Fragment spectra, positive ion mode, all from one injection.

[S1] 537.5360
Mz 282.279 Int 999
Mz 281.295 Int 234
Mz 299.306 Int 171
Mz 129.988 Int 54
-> Composition C34H69N2O2+; not identified further. Elutes at 24.7 min.

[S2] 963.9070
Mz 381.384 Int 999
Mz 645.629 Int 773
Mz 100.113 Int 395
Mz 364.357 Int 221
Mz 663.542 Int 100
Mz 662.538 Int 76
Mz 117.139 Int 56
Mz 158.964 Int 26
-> By mass alone: 117.139 C6H17N2+, 100.113 C6H14N+. Elutes at 24.6 min.

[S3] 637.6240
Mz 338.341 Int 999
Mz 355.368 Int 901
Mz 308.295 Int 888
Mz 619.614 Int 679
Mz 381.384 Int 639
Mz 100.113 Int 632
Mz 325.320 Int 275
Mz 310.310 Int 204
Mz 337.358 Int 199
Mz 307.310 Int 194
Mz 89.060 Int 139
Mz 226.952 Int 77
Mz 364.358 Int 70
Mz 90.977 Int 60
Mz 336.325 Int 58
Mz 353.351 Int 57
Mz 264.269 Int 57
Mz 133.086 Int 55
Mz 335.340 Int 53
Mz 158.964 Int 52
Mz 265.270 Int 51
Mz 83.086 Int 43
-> By mass alone: 100.113 C6H14N+, 89.060 C4H9O2+. Elutes at 26.0 min.

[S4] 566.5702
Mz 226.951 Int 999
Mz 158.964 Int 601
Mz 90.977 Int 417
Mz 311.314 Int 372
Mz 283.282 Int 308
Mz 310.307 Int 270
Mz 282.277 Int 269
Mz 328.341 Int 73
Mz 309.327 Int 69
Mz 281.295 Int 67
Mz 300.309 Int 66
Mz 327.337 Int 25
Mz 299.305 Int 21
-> Composition C36H73N2O2+; not identified further. What was isolated is the M+1 isotope of that ion. Elutes at 24.9 min.

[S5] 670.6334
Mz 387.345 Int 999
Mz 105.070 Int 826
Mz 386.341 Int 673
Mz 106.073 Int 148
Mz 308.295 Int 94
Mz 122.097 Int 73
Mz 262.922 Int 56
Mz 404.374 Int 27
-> By mass alone: 122.097 C8H12N+, 105.070 C8H9+. Elutes at 25.5 min.

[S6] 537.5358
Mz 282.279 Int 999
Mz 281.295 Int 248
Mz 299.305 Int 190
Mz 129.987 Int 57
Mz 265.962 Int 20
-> Composition C34H69N2O2+; not identified further. Elutes at 25.9 min.

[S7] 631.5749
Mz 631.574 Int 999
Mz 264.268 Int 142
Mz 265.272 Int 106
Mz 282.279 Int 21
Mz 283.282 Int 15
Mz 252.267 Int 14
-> Composition C38H76N2NaO3+; not identified further. This ion alone may not settle the call. Elutes at 25.2 min.

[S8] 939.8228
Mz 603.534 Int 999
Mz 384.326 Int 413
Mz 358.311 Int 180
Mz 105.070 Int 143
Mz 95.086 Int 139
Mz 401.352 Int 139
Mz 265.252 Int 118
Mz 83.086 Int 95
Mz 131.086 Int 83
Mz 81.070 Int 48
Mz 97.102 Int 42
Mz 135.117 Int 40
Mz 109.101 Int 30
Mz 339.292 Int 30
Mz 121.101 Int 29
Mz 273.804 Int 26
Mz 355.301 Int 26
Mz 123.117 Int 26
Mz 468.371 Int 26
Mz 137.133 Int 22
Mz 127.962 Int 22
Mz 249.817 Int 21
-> By mass alone: 131.086 C10H11+, 105.070 C8H9+, 95.086 C7H11+, 83.086 C6H11+. Elutes at 26.1 min.

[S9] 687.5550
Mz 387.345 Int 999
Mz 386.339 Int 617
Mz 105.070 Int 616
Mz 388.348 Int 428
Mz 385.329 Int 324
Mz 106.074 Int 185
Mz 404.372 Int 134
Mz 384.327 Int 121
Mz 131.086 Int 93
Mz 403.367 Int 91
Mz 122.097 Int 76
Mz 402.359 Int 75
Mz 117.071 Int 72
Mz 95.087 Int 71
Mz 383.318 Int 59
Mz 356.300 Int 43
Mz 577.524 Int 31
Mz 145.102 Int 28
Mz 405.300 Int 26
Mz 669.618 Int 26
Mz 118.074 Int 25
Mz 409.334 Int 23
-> By mass alone: 131.086 C10H11+, 122.097 C8H12N+, 117.071 C9H9+, 105.070 C8H9+, 95.087 C7H11+. Elutes at 25.7 min.

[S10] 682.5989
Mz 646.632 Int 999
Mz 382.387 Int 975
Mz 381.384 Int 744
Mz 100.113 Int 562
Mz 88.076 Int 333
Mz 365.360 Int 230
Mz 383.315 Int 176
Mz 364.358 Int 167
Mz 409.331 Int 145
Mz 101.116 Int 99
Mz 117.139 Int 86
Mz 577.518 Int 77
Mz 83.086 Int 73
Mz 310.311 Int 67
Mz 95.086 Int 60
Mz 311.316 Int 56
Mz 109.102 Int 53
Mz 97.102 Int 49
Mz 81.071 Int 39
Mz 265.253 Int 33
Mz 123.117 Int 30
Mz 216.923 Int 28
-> Ion formula probably C41H80NO6+. Elutes at 25.6 min.

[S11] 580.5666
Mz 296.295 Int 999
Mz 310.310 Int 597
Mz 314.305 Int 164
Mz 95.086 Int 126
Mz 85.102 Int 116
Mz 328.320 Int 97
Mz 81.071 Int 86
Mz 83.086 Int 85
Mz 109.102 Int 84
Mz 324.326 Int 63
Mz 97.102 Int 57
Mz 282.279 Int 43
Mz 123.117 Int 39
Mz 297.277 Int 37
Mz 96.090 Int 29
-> Composition C37H74NO3+; not identified further. Elutes at 24.8 min.

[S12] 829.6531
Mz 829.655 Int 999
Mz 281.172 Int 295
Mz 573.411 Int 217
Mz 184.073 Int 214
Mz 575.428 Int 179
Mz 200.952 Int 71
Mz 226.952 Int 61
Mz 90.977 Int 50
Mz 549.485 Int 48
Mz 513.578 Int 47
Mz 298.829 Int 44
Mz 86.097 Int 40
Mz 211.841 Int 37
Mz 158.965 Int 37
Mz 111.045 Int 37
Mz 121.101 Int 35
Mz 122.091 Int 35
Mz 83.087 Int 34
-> By mass alone: 111.045 C6H7O2+, 86.097 C5H12N+. Elutes at 26.5 min.

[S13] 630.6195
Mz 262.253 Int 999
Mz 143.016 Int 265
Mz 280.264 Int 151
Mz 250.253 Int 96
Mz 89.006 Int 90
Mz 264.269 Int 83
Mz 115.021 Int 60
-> Composition C42H80NO2+; not identified further. Elutes at 25.8 min.

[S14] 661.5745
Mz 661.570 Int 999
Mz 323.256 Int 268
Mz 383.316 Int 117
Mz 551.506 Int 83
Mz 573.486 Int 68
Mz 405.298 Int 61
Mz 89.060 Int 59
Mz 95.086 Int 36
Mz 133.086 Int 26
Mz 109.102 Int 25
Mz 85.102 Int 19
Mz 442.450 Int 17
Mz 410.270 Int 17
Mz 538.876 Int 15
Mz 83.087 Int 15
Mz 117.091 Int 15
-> By mass alone: 133.086 C6H13O3+, 109.102 C8H13+, 95.086 C7H11+, 89.060 C4H9O2+, 85.102 C6H13+. Commonly read as 89.060 (polyethylene glycol unit), though other structures fit. Elutes at 25.9 min.

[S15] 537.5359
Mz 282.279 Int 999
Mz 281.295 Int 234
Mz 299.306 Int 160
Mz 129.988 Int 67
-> Composition C34H69N2O2+; not identified further. Elutes at 25.2 min.

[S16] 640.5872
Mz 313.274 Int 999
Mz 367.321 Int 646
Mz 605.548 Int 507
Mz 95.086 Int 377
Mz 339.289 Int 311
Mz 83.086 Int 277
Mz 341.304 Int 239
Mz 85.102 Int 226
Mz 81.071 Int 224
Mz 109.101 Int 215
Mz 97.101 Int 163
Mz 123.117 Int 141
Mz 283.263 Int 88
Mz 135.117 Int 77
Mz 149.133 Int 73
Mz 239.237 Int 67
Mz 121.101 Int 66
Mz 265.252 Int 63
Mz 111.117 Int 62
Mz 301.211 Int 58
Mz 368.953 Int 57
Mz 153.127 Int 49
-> Composition C39H78NO5+; not identified further. Elutes at 24.6 min.

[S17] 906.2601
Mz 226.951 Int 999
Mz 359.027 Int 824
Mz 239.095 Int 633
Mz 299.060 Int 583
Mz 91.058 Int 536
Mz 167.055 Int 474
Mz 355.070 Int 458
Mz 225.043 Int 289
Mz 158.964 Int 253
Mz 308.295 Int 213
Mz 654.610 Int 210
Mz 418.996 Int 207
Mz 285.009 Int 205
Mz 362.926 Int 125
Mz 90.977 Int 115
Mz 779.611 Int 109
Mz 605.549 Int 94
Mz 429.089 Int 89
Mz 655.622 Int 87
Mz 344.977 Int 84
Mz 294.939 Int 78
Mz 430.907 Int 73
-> Unknown. Elutes at 25.4 min.

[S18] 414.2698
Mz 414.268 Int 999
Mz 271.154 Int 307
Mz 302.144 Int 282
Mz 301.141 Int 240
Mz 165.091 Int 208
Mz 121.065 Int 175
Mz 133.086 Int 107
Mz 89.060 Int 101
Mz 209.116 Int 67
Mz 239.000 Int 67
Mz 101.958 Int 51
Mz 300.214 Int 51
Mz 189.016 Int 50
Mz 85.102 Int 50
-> Ion formula probably C18H40NO9+. This spectrum alone may not be enough to confirm it. Elutes at 26.0 min.

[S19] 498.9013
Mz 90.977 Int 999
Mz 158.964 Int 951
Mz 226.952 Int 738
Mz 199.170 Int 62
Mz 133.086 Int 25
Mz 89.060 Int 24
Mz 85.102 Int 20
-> Likely salt cluster ion: C7H3O10F6Na6+. Elutes at 25.7 min.

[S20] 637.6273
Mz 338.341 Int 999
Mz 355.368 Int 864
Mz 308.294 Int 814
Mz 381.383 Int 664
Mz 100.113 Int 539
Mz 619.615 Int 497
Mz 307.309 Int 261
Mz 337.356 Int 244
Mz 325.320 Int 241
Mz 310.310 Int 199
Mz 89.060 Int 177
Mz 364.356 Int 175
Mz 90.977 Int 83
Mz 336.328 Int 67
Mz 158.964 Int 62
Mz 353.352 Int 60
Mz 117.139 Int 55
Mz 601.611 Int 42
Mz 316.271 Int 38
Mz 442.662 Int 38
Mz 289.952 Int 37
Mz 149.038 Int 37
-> By mass alone: 117.139 C6H17N2+, 100.113 C6H14N+, 89.060 C4H9O2+. Commonly read as 89.060 (polyethylene glycol unit), though other structures fit. Elutes at 25.3 min.

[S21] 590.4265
Mz 89.060 Int 999
Mz 133.086 Int 709
Mz 291.232 Int 397
Mz 309.298 Int 337
Mz 121.065 Int 328 "C8H9O+"
Mz 247.206 Int 281 "C17H27O+"
Mz 85.102 Int 269 "C6H13+"
Mz 177.112 Int 145
Mz 165.091 Int 141 "C10H13O2+"
Mz 308.293 Int 124
Mz 168.789 Int 81
Mz 285.237 Int 66
Mz 147.081 Int 62 "C10H11O+"
-> Tentatively CCCCCCCCCc1ccc(OCCOCCOCCOCCOCCOCCOCCOCCO)cc1 or a related isomer (C31H56O9, [M+NH4]+). Elutes at 26.4 min.
Structure candidates for C31H56O9 [M+NH4]+, most likely first: CCCCCCCCCc1ccc(OCCOCCOCCOCCOCCOCCOCCOCCO)cc1, p=0.15; CCCCCCC(C)(C)c1ccc(OCCOCCOCCOCCOCCOCCOCCOCCO)cc1, p=0.15; something else, p=0.70

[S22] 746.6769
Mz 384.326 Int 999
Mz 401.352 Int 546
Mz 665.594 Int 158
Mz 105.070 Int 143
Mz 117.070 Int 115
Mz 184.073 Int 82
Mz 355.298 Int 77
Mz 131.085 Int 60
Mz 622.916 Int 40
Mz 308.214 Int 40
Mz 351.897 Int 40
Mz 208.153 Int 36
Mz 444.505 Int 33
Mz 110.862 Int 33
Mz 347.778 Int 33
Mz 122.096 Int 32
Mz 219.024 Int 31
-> By mass alone: 117.070 C9H9+, 105.070 C8H9+. Tentative formulas, best first: C46H88N3O4+, score 0.46. Elutes at 24.9 min.

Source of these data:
Sample origin: Homo sapiens
MS platform: Exactive (Thermo Scientific)
Sample metadata: material: hepatoma cells; extract: chloroform/methanol; strain: HepG2; treatment: palmitate
Dataset: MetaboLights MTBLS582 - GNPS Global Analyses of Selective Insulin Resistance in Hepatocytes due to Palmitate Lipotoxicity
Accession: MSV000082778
